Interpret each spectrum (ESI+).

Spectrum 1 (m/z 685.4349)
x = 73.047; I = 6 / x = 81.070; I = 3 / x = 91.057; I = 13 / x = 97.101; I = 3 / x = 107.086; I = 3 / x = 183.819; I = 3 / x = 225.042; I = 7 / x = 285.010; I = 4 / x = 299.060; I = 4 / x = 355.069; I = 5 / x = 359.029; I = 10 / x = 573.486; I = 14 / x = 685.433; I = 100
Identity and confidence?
Best ion formula, uncertain: C42H63NaO4P+. This ion alone may not settle the call. Retention 872 s.

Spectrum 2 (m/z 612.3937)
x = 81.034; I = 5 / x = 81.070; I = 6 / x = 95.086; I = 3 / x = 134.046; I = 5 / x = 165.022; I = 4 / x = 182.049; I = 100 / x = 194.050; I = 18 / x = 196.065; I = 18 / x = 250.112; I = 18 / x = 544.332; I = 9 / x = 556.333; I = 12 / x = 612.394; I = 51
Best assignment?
Low-mass fragments fit 134.046 C5H4N5+, 81.070 C6H9+, 81.034 C5H5O+. Formula: undetermined. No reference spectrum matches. Retention 834 s.

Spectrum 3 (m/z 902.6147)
x = 105.070; I = 9; label = C8H9+ / x = 107.086; I = 15; label = C8H11+ / x = 119.085; I = 11; label = C9H11+ / x = 121.101; I = 11 / x = 133.101; I = 9; label = C10H13+ / x = 135.117; I = 14 / x = 136.039; I = 11; label = C7H6NO2+ / x = 147.117; I = 12; label = C11H15+ / x = 161.132; I = 10; label = C12H17+ / x = 201.164; I = 11; label = C15H21+ / x = 211.148; I = 11; label = C16H19+ / x = 215.180; I = 12; label = C16H23+ / x = 218.081; I = 12; label = C12H12NO3+ / x = 236.091; I = 14; label = C12H14NO4+ / x = 321.258; I = 17; label = C24H33+ / x = 339.268; I = 23; label = C24H35O+ / x = 357.278; I = 11; label = C24H37O2+ / x = 492.311; I = 100; label = C31H42NO4+
Which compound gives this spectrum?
Best ion formula, uncertain: C55H84NO9+. Estimated probability 0.55. Retention 819 s.

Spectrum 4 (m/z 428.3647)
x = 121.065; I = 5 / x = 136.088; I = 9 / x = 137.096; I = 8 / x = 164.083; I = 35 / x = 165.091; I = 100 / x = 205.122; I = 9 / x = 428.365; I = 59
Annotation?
Low-mass fragments fit 165.091 C10H13O2+, 137.096 C9H13O+. Tentative formulas, best first: C25H51NO2P+, score 0.08. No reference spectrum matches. Retention 780 s.

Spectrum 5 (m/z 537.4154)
x = 71.086; I = 16; label = C5H11+ / x = 79.054; I = 42; label = C6H7+ / x = 81.070; I = 33; label = C6H9+ / x = 85.101; I = 17; label = C6H13+ / x = 91.054; I = 29; label = C7H7+ / x = 93.070; I = 44; label = C7H9+ / x = 95.086; I = 33; label = C7H11+ / x = 105.070; I = 24; label = C8H9+ / x = 119.086; I = 17; label = C9H11+ / x = 147.116; I = 31; label = C11H15+ / x = 171.117; I = 32; label = C13H15+ / x = 207.138; I = 17; label = C13H19O2+ / x = 281.175; I = 42; label = C16H25O4+ / x = 281.295; I = 25 / x = 282.279; I = 100 / x = 299.306; I = 15 / x = 313.273; I = 65; label = C19H37O3+ / x = 519.404; I = 64; label = C32H55O5+ (H2O lost)
What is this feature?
Likely formula C32H56O6 ([M+H]+, ion C32H57O6+). Estimated probability 0.72. Retention 851 s.

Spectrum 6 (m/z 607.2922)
x = 81.070; I = 4; label = C6H9+ / x = 85.048; I = 3 / x = 132.872; I = 3 / x = 135.106; I = 3 / x = 137.060; I = 16; label = C8H9O2+ / x = 277.180; I = 10; label = C17H25O3+ / x = 295.189; I = 4 / x = 313.274; I = 4 / x = 410.415; I = 4 / x = 431.183; I = 5 / x = 433.238; I = 6 / x = 445.201; I = 4 / x = 460.226; I = 7; label = C32H30NO2+ (C4H9N3O3 lost) / x = 461.233; I = 13; label = C30H29N4O+ (C6H10O4 lost) / x = 532.350; I = 4 / x = 547.270; I = 71; label = C34H35N4O3+ (C2H4O2 lost) / x = 589.449; I = 4 / x = 607.291; I = 100; label = C36H39N4O5+ precursor
What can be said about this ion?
Best ion formula, uncertain: C36H39N4O5+. Estimated probability 0.50. Retention 824 s.
Chance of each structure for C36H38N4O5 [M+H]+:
C=CC1=C(C)c2cc3nc(c4c5[nH]c(cc6[nH]c(cc1n2)c(C)c6CC)c(C)c5C(=O)OC(=O)C4)C(CCCOC(C)=O)C3C, p=0.11
CCC1=C(C)C2=NC1=CC1=NC3=C(CC(=O)C3=C1C)C1=NC(=CC3=NC(=C2)C(C(C)OC(C)=O)=C3C)C(C)C1CCC(=O)OC (in silico), p=0.05
C=Cc1c(C)c2cc3nc(c4c5[nH]c(cc6nc(cc1[nH]2)C(C)=C6CC)c(C)c5=C(O)C4C(=O)OC)C(CCC(=O)OC)C=3C, p=0.05
none of these, p=0.79

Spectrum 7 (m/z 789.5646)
x = 153.968; I = 1 / x = 184.075; I = 2 / x = 250.723; I = 1 / x = 319.744; I = 1 / x = 395.390; I = 1 / x = 397.272; I = 18; label = C24H38NaO3+ / x = 415.282; I = 17; label = C24H40NaO4+ / x = 415.331; I = 2 / x = 445.084; I = 1 / x = 650.111; I = 1 / x = 721.536; I = 2; label = C44H74NaO6+ (C4H4O lost) / x = 750.547; I = 1 / x = 767.865; I = 1 / x = 789.564; I = 100; label = C48H78NaO7+ precursor
Which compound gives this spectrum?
[M+Na]+ of C48H78O7; a weak lead is CC(CCC(=O)O)C1CCC2C3C(O)CC4CC(OC(=O)CCC(C)C5CCC6C7CCC8CC(O)CCC8(C)C7CC(O)C56C)CCC4(C)C3CCC12C or something close to it. This scan alone may not settle the call. Estimated probability 0.67. Retention 828 s.
Chance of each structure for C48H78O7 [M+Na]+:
CC(CCC(=O)O)C1CCC2C3C(O)CC4CC(OC(=O)CCC(C)C5CCC6C7CCC8CC(O)CCC8(C)C7CC(O)C56C)CCC4(C)C3CCC12C, p=0.11
none of these, p=0.89

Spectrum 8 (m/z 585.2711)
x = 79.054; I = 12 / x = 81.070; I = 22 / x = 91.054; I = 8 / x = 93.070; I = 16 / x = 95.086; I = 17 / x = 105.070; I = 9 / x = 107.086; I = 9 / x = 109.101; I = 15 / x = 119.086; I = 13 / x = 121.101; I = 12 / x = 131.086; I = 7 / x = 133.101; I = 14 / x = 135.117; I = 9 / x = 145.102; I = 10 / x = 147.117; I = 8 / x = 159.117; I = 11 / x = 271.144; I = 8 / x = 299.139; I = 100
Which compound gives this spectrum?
Low-mass fragments fit 159.117 C12H15+, 147.117 C11H15+, 145.102 C11H13+, 133.101 C10H13+, 131.086 C10H11+, 119.086 C9H11+, 109.101 C8H13+, 107.086 C8H11+, 105.070 C8H9+, 95.086 C7H11+, 93.070 C7H9+, 91.054 C7H7+, 81.070 C6H9+, 79.054 C6H7+. Tentative formulas, best first: C33H37N4O6+, score 0.18. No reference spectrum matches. Retention 802 s.

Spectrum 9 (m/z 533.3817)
x = 82.873; I = 5 / x = 91.988; I = 6 / x = 95.086; I = 6; label = C7H11+ / x = 144.969; I = 5 / x = 221.114; I = 12; label = C11H18NaO3+ / x = 277.141; I = 12; label = C14H22NaO4+ / x = 312.803; I = 5 / x = 533.381; I = 100; label = C30H54NaO6+ precursor
What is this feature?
Best ion formula, uncertain: C30H54NaO6+. Estimated probability 0.72. Retention 823 s.

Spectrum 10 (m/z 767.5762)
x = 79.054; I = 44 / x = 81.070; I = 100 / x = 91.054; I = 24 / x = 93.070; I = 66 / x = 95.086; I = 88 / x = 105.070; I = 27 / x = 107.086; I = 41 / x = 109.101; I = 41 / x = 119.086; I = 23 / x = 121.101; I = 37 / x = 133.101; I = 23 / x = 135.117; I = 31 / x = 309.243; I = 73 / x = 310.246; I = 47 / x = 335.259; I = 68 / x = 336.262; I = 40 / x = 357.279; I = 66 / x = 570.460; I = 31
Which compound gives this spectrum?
Low-mass fragments fit 133.101 C10H13+, 119.086 C9H11+, 109.101 C8H13+, 107.086 C8H11+, 105.070 C8H9+, 95.086 C7H11+, 93.070 C7H9+, 91.054 C7H7+, 81.070 C6H9+, 79.054 C6H7+. Possible markers: 91.054 (benzyl or tropylium). Formula: undetermined. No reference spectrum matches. Retention 832 s.

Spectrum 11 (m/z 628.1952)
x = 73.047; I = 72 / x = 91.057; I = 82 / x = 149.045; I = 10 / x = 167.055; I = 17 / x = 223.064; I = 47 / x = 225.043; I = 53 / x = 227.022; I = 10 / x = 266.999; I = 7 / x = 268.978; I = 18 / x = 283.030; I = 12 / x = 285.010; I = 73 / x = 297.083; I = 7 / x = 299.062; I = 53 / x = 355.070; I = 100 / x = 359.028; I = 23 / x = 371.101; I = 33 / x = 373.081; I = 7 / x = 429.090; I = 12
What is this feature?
Reads as siloxane background ion. Estimated probability 0.95. Retention 803 s.

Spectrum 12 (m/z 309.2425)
x = 79.054; I = 13; label = C6H7+ / x = 81.070; I = 68; label = C6H9+ / x = 83.086; I = 17; label = C6H11+ / x = 90.977; I = 20 / x = 91.054; I = 17; label = C7H7+ / x = 93.070; I = 20; label = C7H9+ / x = 95.086; I = 44; label = C7H11+ / x = 97.101; I = 8; label = C7H13+ / x = 105.070; I = 13; label = C8H9+ / x = 107.086; I = 12; label = C8H11+ / x = 109.101; I = 25; label = C8H13+ / x = 119.086; I = 10; label = C9H11+ (C10H22O3 lost) / x = 121.100; I = 9 / x = 133.101; I = 19; label = C10H13+ (C9H20O3 lost) / x = 135.117; I = 13 / x = 137.132; I = 8; label = C10H17+ (C9H16O3 lost) / x = 217.197; I = 10 / x = 309.242; I = 100; label = C19H33O3+ precursor
Identity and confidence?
Tentatively the lipid MG 16:2 (C19H34O4, [M+H-H2O]+). Estimated probability 0.57. Retention 833 s.

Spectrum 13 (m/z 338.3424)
x = 71.086; I = 25; label = C5H11+ / x = 74.097; I = 18; label = C4H12N+ / x = 81.070; I = 28; label = C6H9+ / x = 83.086; I = 39; label = C6H11+ / x = 85.101; I = 16; label = C6H13+ / x = 95.086; I = 37; label = C7H11+ / x = 97.101; I = 32; label = C7H13+ / x = 100.076; I = 18; label = C5H10NO+ / x = 107.086; I = 24; label = C8H11+ / x = 109.101; I = 20; label = C8H13+ / x = 111.117; I = 18; label = C8H15+ / x = 114.092; I = 11; label = C6H12NO+ / x = 121.101; I = 22 / x = 135.117; I = 21 / x = 149.133; I = 21; label = C11H17+ (C11H27NO lost) / x = 303.303; I = 33 / x = 321.317; I = 28 / x = 338.341; I = 100; label = C22H44NO+ precursor
Best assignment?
Likely formula C22H43NO ([M+H]+, ion C22H44NO+). Class: Fatty Acyls. Estimated probability 0.95. Retention 780 s.

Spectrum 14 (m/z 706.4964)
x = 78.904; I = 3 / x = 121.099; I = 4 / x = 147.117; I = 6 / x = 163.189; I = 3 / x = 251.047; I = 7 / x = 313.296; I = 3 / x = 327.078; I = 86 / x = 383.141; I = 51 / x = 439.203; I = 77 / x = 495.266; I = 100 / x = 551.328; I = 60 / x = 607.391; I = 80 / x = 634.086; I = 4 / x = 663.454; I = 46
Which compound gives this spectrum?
Low-mass fragments fit 147.117 C11H15+. Tentative formulas, best first: C44H69NO4P+, score 0.22. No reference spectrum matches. Retention 846 s.

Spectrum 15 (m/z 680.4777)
x = 81.070; I = 18; label = C6H9+ / x = 95.085; I = 8; label = C7H11+ / x = 109.065; I = 8; label = C7H9O+ / x = 111.044; I = 10 / x = 137.060; I = 49 / x = 147.117; I = 9; label = C11H15+ / x = 277.180; I = 31 / x = 295.191; I = 10 / x = 327.078; I = 65; label = C18H16O4P+ / x = 337.274; I = 21 / x = 360.000; I = 9 / x = 383.140; I = 45; label = C22H24O4P+ / x = 439.204; I = 78; label = C26H32O4P+ / x = 495.267; I = 100; label = C30H40O4P+ (C12H27N lost) / x = 551.330; I = 60; label = C34H48O4P+ (C8H19N lost) / x = 607.390; I = 61; label = C38H56O4P+ (C4H11N lost) / x = 613.449; I = 40 / x = 663.456; I = 41
What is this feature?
Best ion formula, uncertain: C42H67NO4P+. This scan alone may not settle the call. Estimated probability 0.52. Retention 860 s.
Chance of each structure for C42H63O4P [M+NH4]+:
Tris(2,4-di-tert-butylphenyl)phosphate, CC(C)(C)c1ccc(OP(=O)(Oc2ccc(C(C)(C)C)cc2C(C)(C)C)Oc2ccc(C(C)(C)C)cc2C(C)(C)C)c(C(C)(C)C)c1, p=0.20
none of these, p=0.80

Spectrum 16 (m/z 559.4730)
x = 79.054; I = 15; label = C6H7+ / x = 81.070; I = 100; label = C6H9+ / x = 83.086; I = 7; label = C6H11+ / x = 93.070; I = 21; label = C7H9+ / x = 95.086; I = 78; label = C7H11+ / x = 99.081; I = 9; label = C6H11O+ / x = 105.070; I = 8; label = C8H9+ / x = 107.085; I = 13; label = C8H11+ / x = 109.101; I = 33; label = C8H13+ / x = 119.086; I = 8; label = C9H11+ / x = 121.101; I = 13 / x = 123.117; I = 18; label = C9H15+ / x = 131.086; I = 8; label = C10H11+ / x = 133.102; I = 7; label = C10H13+ / x = 135.117; I = 10 / x = 137.133; I = 14; label = C10H17+ / x = 223.168; I = 6 / x = 279.231; I = 25
Identity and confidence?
Best ion formula, uncertain: C36H63O4+. Estimated probability 0.82. Retention 874 s.

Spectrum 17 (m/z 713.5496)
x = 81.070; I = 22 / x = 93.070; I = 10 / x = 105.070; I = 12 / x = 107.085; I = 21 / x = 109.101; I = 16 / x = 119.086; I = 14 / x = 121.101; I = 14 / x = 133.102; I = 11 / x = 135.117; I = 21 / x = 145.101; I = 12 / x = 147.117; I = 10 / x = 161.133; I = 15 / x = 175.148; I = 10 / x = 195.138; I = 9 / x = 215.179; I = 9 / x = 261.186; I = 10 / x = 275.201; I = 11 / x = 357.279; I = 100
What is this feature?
Possibly a dimer of the ion at 357.279. Low-mass fragments fit 161.133 C12H17+, 147.117 C11H15+, 145.101 C11H13+, 133.102 C10H13+, 119.086 C9H11+, 109.101 C8H13+, 107.085 C8H11+, 105.070 C8H9+, 93.070 C7H9+, 81.070 C6H9+. Tentative formulas, best first: C48H73O4+, score 0.24. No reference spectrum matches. Retention 829 s.

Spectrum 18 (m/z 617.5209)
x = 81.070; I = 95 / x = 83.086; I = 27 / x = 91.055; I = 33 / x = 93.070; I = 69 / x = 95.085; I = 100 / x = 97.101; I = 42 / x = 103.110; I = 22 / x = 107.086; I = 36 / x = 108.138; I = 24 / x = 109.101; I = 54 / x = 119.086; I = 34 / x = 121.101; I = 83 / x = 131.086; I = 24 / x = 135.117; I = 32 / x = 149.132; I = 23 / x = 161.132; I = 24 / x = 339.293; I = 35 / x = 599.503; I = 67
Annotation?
Low-mass fragments fit 161.132 C12H17+, 149.132 C11H17+, 131.086 C10H11+, 119.086 C9H11+, 109.101 C8H13+, 107.086 C8H11+, 97.101 C7H13+, 95.085 C7H11+, 93.070 C7H9+, 91.055 C7H7+, 83.086 C6H11+, 81.070 C6H9+. Possible markers: 91.055 (benzyl or tropylium). Formula: undetermined. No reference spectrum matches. Retention 842 s.

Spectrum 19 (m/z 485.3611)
x = 117.914; I = 5 / x = 162.952; I = 4 / x = 203.068; I = 13; label = C10H12NaO3+ / x = 211.174; I = 4 / x = 256.260; I = 5 / x = 467.350; I = 11; label = C29H48NaO3+ (H2O lost) / x = 485.361; I = 100; label = C29H50NaO4+ precursor
Identity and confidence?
Best ion formula, uncertain: C29H50NaO4+. This ion alone may not settle the call. Estimated probability 0.83. Retention 784 s.

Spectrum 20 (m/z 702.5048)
x = 71.086; I = 11; label = C5H11+ / x = 79.055; I = 17; label = C6H7+ / x = 81.070; I = 24; label = C6H9+ / x = 82.072; I = 6 / x = 83.086; I = 11; label = C6H11+ / x = 85.101; I = 7; label = C6H13+ / x = 91.054; I = 7; label = C7H7+ / x = 93.070; I = 20; label = C7H9+ / x = 95.086; I = 21; label = C7H11+ / x = 113.000; I = 8; label = CH6O4P+ / x = 121.101; I = 10 / x = 135.117; I = 6 / x = 163.951; I = 6 / x = 169.026; I = 7; label = C4H10O5P+ / x = 184.073; I = 10; label = C5H15NO4P+ / x = 313.272; I = 9 / x = 542.965; I = 6 / x = 573.489; I = 100; label = C37H65O4+ (CH8NO4P lost)
What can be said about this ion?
[M+NH4]+ of C38H69O8P; a weak lead is CCC=CCC=CCC=CCCCCCCCC(=O)OC(COC(=O)CCCCCCCCCCCCCCC)COP(=O)(O)OC or something close to it. Estimated probability 0.59. Retention 785 s.
Chance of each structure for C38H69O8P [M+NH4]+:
CCC=CCC=CCC=CCCCCCCCC(=O)OC(COC(=O)CCCCCCCCCCCCCCC)COP(=O)(O)OC, p=0.59
CCC=CCC=CCC=CCCCCCCCC(=O)OCC(COP(=O)(O)OC)OC(=O)CCCCCCCCCCCCCCC (in silico), p=0.04
none of these, p=0.37

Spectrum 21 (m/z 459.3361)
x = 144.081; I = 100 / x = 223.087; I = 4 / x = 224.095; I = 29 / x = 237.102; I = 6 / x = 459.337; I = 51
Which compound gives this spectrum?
Low-mass fragments fit 144.081 C10H10N+. Tentative formulas, best first: C31H43N2O+, score 0.34. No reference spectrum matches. Retention 799 s.

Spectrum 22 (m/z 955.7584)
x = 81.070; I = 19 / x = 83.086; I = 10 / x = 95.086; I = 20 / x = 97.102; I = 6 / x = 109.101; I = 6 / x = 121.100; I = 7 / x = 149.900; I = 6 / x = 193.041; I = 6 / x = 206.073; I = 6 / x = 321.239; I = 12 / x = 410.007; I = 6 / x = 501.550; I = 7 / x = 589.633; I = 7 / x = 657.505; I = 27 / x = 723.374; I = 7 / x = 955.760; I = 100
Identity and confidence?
Low-mass fragments fit 109.101 C8H13+, 97.102 C7H13+, 95.086 C7H11+, 83.086 C6H11+, 81.070 C6H9+. Formula: undetermined. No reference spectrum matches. Retention 865 s.

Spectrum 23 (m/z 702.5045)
x = 71.086; I = 11; label = C5H11+ / x = 73.047; I = 8 / x = 79.054; I = 8; label = C6H7+ / x = 81.070; I = 22; label = C6H9+ / x = 83.086; I = 12; label = C6H11+ / x = 91.057; I = 17 / x = 93.070; I = 12; label = C7H9+ / x = 95.086; I = 16; label = C7H11+ / x = 105.070; I = 7; label = C8H9+ / x = 109.101; I = 7; label = C8H13+ / x = 121.101; I = 11 / x = 169.025; I = 9; label = C4H10O5P+ / x = 225.043; I = 7 / x = 285.010; I = 8 / x = 299.062; I = 7 / x = 355.070; I = 15 / x = 505.559; I = 6 / x = 573.487; I = 100; label = C37H65O4+ (CH8NO4P lost)
Which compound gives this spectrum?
Likely formula C38H69O8P ([M+NH4]+, ion C38H73NO8P+). Estimated probability 0.93. Retention 867 s.
Chance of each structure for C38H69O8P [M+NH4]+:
CCC=CCC=CCC=CCCCCCCCC(=O)OC(COC(=O)CCCCCCCCCCCCCCC)COP(=O)(O)OC, p=0.23
CCCC=CCCCCCCCC(=O)OCC(COP(=O)(O)OC)OC(=O)CCCCCCCCCC=CCC=CCCCCCC, p=0.04
CCCCC=CCCCCCCCC(=O)OCC(COP(=O)(O)OC)OC(=O)CCCCCCCCCC=CCC=CCCCCC, p=0.04
none of these, p=0.69

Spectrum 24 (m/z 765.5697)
x = 81.070; I = 12; label = C6H9+ / x = 95.085; I = 21; label = C7H11+ / x = 107.086; I = 24; label = C8H11+ / x = 109.101; I = 12; label = C8H13+ / x = 119.086; I = 17; label = C9H11+ / x = 121.101; I = 16 / x = 133.101; I = 14; label = C10H13+ / x = 135.117; I = 14 / x = 145.101; I = 14; label = C11H13+ / x = 147.117; I = 19; label = C11H15+ / x = 159.117; I = 13; label = C12H15+ / x = 215.179; I = 14; label = C16H23+ / x = 309.258; I = 50; label = C23H33+ / x = 337.253; I = 37; label = C24H33O+ / x = 355.263; I = 100; label = C24H35O2+ / x = 357.278; I = 40; label = C24H37O2+ / x = 373.275; I = 27 / x = 729.548; I = 21; label = C48H73O5+ (2 H2O lost)
Which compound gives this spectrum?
Best ion formula, uncertain: C48H77O7+. Estimated probability 0.66. Retention 778 s.
Chance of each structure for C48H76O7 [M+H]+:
CC(CCC(=O)OC1CCC2(C)C(CCC3C2CC(O)C2(C)C(C(C)CCC(=O)O)CCC32)C1)C1CCC2C3CCC4CC(O)CCC4(C)C3CC(=O)C12C, p=0.15
CC(CCC(=O)O)C1CCC2C3C(O)CC4CC(OC(=O)CCC(C)C5CCC6C7CCC8CC(O)CCC8(C)C7CC(=O)C56C)CCC4(C)C3CCC12C (in silico), p=0.04
none of these, p=0.81

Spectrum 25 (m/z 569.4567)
x = 79.054; I = 22; label = C6H7+ / x = 81.070; I = 49; label = C6H9+ / x = 91.058; I = 28 / x = 93.070; I = 22; label = C7H9+ / x = 95.086; I = 42; label = C7H11+ / x = 107.085; I = 20; label = C8H11+ / x = 109.101; I = 19; label = C8H13+ / x = 119.086; I = 14; label = C9H11+ / x = 121.101; I = 22 / x = 133.101; I = 21; label = C10H13+ / x = 145.101; I = 15; label = C11H13+ / x = 149.132; I = 13; label = C11H17+ / x = 173.132; I = 12; label = C13H17+ / x = 237.079; I = 16 / x = 299.062; I = 23 / x = 300.062; I = 21 / x = 356.071; I = 12 / x = 569.457; I = 100; label = C37H61O4+ precursor
Which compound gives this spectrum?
Best ion formula, uncertain: C37H61O4+. Estimated probability 0.78. Retention 834 s.

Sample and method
Listed for the study as a whole: Homo sapiens, Solanum lycopersicum
Mass spectrometer: Q Exactive
Study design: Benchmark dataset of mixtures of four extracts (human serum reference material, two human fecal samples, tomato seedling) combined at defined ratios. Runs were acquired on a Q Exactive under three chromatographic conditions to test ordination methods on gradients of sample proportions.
Sample metadata: extract: 70/30 methanol/water, SPE; material: mixture of extracts; method: C18-polar chromatography, positive mode, Q Exactive; group: mixture percent fecal 1_fecal 2_tomato_serum: 20_20_40_20
Data set: Gradient benchmark dataset for ordination methods (q-Orbitrap data only)
